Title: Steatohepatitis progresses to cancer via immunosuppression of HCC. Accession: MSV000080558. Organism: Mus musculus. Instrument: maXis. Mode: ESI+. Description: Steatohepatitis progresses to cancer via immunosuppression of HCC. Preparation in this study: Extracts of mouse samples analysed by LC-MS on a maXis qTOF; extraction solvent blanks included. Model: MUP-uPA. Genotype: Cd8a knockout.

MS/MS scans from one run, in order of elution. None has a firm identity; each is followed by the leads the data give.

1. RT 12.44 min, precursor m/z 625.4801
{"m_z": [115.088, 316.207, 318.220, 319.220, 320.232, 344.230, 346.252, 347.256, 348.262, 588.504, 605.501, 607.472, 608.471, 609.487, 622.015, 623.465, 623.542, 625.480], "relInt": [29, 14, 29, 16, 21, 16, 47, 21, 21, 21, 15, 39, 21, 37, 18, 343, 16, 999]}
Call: Best ion formula, uncertain: C40H65O5+. This scan alone may not settle the call.

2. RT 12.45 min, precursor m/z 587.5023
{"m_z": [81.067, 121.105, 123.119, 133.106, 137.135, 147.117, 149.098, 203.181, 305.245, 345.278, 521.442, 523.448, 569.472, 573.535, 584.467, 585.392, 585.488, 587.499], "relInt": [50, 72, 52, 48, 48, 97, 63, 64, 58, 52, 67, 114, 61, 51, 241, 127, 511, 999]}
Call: Not annotated.

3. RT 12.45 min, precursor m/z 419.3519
{"m_z": [97.028, 107.083, 125.060, 141.052, 142.059, 153.055, 154.058, 155.055, 165.172, 184.071, 205.195, 251.086, 267.088, 307.225, 321.133, 378.256, 417.307, 419.355], "relInt": [34, 24, 121, 31, 43, 999, 39, 23, 26, 26, 40, 24, 27, 21, 57, 38, 27, 717], "annotation": ["", "", "C7H9O2+", "", "", "C8H9O3+", "", "", "", "", "C15H25+", "", "", "", "", "", "", "precursor"]}
Call: Ion C27H47O3+, likely [M+H]+ of C27H46O3; structure open. This scan alone may not settle the call.

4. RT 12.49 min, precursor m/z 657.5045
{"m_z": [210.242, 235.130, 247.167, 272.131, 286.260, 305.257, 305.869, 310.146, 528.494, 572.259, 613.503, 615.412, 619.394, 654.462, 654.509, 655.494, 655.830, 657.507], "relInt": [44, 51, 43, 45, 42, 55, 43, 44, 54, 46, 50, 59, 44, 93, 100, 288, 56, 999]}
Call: Best ion formula, uncertain: C39H70NaO6+. This scan alone may not settle the call.

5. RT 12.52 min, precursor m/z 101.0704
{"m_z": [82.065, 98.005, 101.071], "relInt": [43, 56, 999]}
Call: Best ion formula, uncertain: C4H9N2O+. This scan alone may not settle the call.

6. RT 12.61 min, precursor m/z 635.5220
{"m_z": [111.114, 147.119, 163.152, 213.164, 279.234, 307.265, 333.281, 421.366, 515.488, 525.468, 526.471, 543.477, 544.488, 545.491, 617.512, 632.504, 633.416, 633.512], "relInt": [150, 256, 144, 139, 588, 250, 139, 142, 305, 999, 305, 887, 395, 207, 417, 501, 144, 661], "annotation": ["", "", "", "C16H21+", "C18H31O2+", "C20H35O2+", "C22H37O2+", "C27H49O3+", "", "C36H61O2+", "", "C36H63O3+ (loss of C3H8O3)", "", "C36H65O3+ (loss of C3H6O3)", "C39H69O5+ (loss of H2O)", "", "", ""]}
Call: Best ion formula, uncertain: C39H71O6+. This scan alone may not settle the call.

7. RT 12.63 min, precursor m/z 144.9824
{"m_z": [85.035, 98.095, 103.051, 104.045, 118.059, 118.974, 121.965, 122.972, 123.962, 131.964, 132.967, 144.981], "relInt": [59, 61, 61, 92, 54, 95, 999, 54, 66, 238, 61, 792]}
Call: Reads as inorganic or metal-containing ion.

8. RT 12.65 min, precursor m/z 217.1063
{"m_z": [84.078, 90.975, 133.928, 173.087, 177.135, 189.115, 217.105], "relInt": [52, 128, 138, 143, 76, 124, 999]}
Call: Reads as inorganic or metal-containing ion. This scan alone may not settle the call.
